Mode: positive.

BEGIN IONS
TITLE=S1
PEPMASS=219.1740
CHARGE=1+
43.018 345 C2H3O+ loss of C13H20
45.034 78 C2H5O+ loss of C13H18
55.934 52
57.070 999 C4H9+ loss of C11H14O
57.934 97
65.038 65 C5H5+ loss of C10H18O
70.064 63
77.022 29
77.037 38
97.101 63 C7H13+ loss of C8H10O
108.079 38
112.873 40
119.091 50
129.022 275
133.903 79
155.083 60
159.118 36
161.130 44
163.113 32
172.861 67
201.083 34
219.173 655 C15H23O+ (precursor)
END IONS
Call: C15H23O+; most likely C15H22O as [M+H]+. No structure assigned.

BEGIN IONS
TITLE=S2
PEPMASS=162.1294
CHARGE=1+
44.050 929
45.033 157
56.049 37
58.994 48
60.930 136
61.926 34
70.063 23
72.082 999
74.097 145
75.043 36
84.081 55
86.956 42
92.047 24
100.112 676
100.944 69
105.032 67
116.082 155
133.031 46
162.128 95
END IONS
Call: Fragments with one fitting formula: 100.112 C6H14N+, 84.081 C5H10N+, 44.050 C2H6N+. No formula scored well. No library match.

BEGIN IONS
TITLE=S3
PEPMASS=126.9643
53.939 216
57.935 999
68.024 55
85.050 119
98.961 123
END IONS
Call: Reads as inorganic or metal-containing ion.

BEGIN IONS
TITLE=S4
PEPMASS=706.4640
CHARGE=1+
86.095 20
88.978 26
104.106 30
184.073 999 C5H15NO4P+
356.275 25
370.863 23
422.313 62
496.332 32
559.270 28
647.374 25
674.717 20
706.463 753 C36H69NO10P+ (precursor)
END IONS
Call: Composition C36H69NO10P+; not identified further. Likely class: Glycerophospholipids.

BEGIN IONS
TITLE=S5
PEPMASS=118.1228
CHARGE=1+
44.050 715 C2H6N+ loss of C4H10O
45.034 390 C2H5O+ loss of C4H11N
58.066 775 C3H8N+ loss of C3H8O
59.073 999
71.928 26
72.081 473 C4H10N+ loss of C2H6O
72.937 44
73.938 23
74.096 116 C4H12N+ loss of C2H4O
76.933 46
100.112 486 C6H14N+ loss of H2O
118.122 174 C6H16NO+ (precursor)
END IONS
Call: Likely N,N-Diethylethanolamine, CCN(CC)CCO (C6H15NO, [M+H]+). Likely class: Organonitrogen compounds.
Candidates for C6H15NO [M+H]+, with the chance of each: N,N-Diethylethanolamine, CCN(CC)CCO, p=80% | none of these, p=20%

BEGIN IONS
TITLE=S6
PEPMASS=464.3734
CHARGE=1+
93.070 275 C7H9+
95.085 299 C7H11+
97.100 185 C7H13+
110.000 193
119.086 325 C9H11+
121.099 204
143.091 216
149.093 205
163.147 858 C12H19+
176.148 260
187.146 292
205.158 725 C14H21O+
223.168 999 C14H23O2+
228.144 173
295.219 178
299.203 158
315.265 168
368.802 261
387.320 205
393.305 165
411.323 352 C28H43O2+ loss of 2 H2O + NH3
429.331 294
END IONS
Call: Tentative composition C28H50NO4+.

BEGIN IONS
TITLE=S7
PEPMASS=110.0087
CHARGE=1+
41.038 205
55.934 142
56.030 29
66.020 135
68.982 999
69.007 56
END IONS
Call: Reads as inorganic or metal-containing ion.

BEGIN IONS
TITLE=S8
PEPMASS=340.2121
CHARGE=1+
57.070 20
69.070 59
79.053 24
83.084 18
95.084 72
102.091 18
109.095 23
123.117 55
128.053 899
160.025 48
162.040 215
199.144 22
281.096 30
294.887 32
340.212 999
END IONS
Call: Fragments with one fitting formula: 123.117 C9H15+, 69.070 C5H9+. No formula scored well. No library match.

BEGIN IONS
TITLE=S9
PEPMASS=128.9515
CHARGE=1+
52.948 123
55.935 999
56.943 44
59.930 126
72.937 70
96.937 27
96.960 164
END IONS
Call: Reads as inorganic or metal-containing ion.

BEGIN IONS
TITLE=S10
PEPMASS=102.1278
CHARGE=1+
41.038 51 C3H5+ loss of C3H11N
44.050 73 C2H6N+ loss of C4H10
46.029 31
46.066 646 C2H8N+ loss of C4H8
56.049 74
56.965 63
57.069 102 C4H9+ loss of C2H7N
57.936 95
58.066 999 C3H8N+ loss of C3H8
59.074 61
60.044 33
60.948 31
72.044 115
72.080 139 C4H10N+ loss of C2H6
72.937 122
73.937 199
74.014 30
74.097 830 C4H12N+ loss of C2H4
74.936 65
102.128 903 C6H16N+ (precursor)
END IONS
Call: Likely Triethylamine, CCN(CC)CC (C6H15N, [M+H]+). Likely class: Organonitrogen compounds.
Candidates for C6H15N [M+H]+, with the chance of each: Triethylamine, CCN(CC)CC, p=79% | none of these, p=21%

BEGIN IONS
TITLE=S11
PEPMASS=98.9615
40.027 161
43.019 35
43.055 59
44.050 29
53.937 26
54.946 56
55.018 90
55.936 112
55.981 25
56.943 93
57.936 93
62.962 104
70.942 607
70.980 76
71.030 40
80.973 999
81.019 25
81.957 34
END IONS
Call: Reads as inorganic or metal-containing ion.

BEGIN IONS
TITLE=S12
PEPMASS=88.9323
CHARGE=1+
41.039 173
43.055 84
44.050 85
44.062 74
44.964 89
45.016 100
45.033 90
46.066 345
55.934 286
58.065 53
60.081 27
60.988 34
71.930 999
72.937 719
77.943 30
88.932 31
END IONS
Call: Likely iron adduct ion: FeHO2+.

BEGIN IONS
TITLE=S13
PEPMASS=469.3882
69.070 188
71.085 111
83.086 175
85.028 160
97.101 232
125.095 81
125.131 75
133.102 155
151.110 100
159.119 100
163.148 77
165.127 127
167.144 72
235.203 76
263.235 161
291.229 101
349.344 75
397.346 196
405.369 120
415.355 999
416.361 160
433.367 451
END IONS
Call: Losses from the precursor: 2 H2O to 433.367, 3 H2O to 415.355. Candidate ion formulas, none certain: C28H53O5+ (81% of fragment height). The first would be C28H52O5 as [M+H]+. Under C28H53O5+: main product ions: 433.367 C28H49O3+, 415.355 C28H47O2+, 397.346 C28H45O+, 349.344 C24H45O+, 263.235 C18H31O+, 165.127 C11H17O+, 163.148 C12H19+, 133.102 C10H13+, 125.131 C9H17+, 125.095 C8H13O+, 97.101 C7H13+, 85.028 C4H5O2+, 83.086 C6H11+, 71.085 C5H11+, 69.070 C5H9+. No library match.

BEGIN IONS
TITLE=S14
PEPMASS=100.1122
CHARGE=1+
41.039 377 C3H5+ loss of C3H9N
44.012 54
44.050 782 C2H6N+ loss of C4H8
55.055 746 C4H7+ loss of C2H7N
55.934 52
55.980 45
58.029 923
58.065 37
67.935 80
69.032 97
70.065 39
71.930 999
71.951 160
72.081 706 C4H10N+ loss of C2H4
72.937 326
82.064 24
83.086 112 C6H11+ loss of NH3
98.062 30
100.111 412 C6H14N+ (precursor)
END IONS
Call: C6H14N+; most likely C6H13N as [M+H]+. No structure assigned.
Candidates for C6H13N [M+H]+, with the chance of each: CC1CCCCN1, p=23% | 4-Methylpiperidine, CC1CCNCC1, p=6% | Hexamethyleneimine, C1CCCNCC1, p=5% | Cyclohexylamine, NC1CCCCC1, p=5% | none of these, p=61%

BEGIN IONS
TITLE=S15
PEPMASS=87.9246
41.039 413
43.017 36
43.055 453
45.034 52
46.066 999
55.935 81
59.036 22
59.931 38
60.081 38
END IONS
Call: No formula scored well. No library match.

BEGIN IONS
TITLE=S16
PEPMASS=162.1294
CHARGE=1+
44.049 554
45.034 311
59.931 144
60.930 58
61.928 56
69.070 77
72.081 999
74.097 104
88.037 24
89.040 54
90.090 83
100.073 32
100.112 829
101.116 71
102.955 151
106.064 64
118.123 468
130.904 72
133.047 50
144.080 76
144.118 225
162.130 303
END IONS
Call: Losses from the precursor: H2O to 144.118. Fragments with one fitting formula: 100.112 C6H14N+, 72.081 C4H10N+, 69.070 C5H9+, 44.049 C2H6N+. No formula scored well. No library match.

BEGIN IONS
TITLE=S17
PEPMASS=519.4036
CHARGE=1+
95.088 144
99.043 229 C5H7O2+
109.100 136 C8H13+
147.066 124
191.145 95
264.042 126
276.204 125
281.049 185
321.198 104
327.308 153
369.277 206
379.299 92
403.356 122 C27H47O2+ loss of C5H8O3
405.301 223 C25H41O4+ loss of C7H14O
419.309 131
447.361 247 C32H47O+ loss of H8O4
455.387 196 C31H51O2+ loss of CH2O2 + H2O
465.371 800 C32H49O2+ loss of 3 H2O
483.380 130 C32H51O3+ loss of 2 H2O
501.392 999 C32H53O4+ loss of H2O
502.395 250
519.402 236 C32H55O5+ (precursor)
END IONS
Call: Tentative composition C32H55O5+.
Candidates for C32H54O5 [M+H]+, with the chance of each: 24-Hydroxygeminivitamin D3, C=C1C(=CC=C2CCCC3(C)C2CCC3C(CCCC(C)(C)O)CCC(O)C(C)(C)O)CC(O)CC1O, p=10% | none of these, p=90%

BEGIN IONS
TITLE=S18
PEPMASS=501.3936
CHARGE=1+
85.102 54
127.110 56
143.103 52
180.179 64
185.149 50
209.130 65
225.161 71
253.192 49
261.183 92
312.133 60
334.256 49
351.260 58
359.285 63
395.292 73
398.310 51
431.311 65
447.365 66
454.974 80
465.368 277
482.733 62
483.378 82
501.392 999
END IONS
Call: Fragments with one fitting formula: 85.102 C6H13+. No formula scored well. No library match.

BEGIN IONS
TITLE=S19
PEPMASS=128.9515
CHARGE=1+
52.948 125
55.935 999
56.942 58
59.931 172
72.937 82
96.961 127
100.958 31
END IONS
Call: Reads as inorganic or metal-containing ion.

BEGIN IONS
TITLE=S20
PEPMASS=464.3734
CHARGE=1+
69.070 163 C5H9+
79.055 85 C6H7+
81.070 144 C6H9+
93.071 212
95.085 229 C7H11+
107.085 136 C8H11+
109.101 124 C8H13+
121.101 192 C9H13+
135.080 335 C9H11O+
147.117 124 C11H15+
149.097 284
153.091 278 C9H13O2+
163.148 499 C12H19+
167.107 214 C10H15O2+
169.102 89
187.146 193
205.157 500 C14H21O+
223.169 999 C14H23O2+
411.323 108 C28H43O2+ loss of 2 H2O + NH3
429.336 183 C28H45O3+ loss of H2O + NH3
446.370 111
447.346 104 C28H47O4+ loss of NH3
END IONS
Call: C28H50NO4+; most likely C28H46O4 as [M+NH4]+. No structure assigned.

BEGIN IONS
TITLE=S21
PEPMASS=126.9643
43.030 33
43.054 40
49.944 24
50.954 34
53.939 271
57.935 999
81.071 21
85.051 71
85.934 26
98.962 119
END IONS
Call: Reads as inorganic or metal-containing ion.

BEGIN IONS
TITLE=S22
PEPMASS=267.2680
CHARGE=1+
41.040 241
43.018 727 C2H3O+
43.056 709
55.055 522 C4H7+
57.070 316 C4H9+
67.055 501 C5H7+
69.070 469 C5H9+ loss of C13H26O
71.085 124 C5H11+ loss of C13H24O
81.071 999
85.066 365
85.100 110 C6H13+ loss of C12H22O
95.085 991 C7H11+ loss of C11H24O
98.984 141
99.078 251
105.031 112
109.101 777 C8H13+ loss of C10H22O
111.116 356 C8H15+ loss of C10H20O
161.868 148
186.913 147
187.912 169
205.860 212
251.054 238
END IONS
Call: Composition C18H35O+; not identified further.

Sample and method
Organism or sample type: Homo sapiens
Acquired on: 6545 Q-TOF LC/MS
Dataset: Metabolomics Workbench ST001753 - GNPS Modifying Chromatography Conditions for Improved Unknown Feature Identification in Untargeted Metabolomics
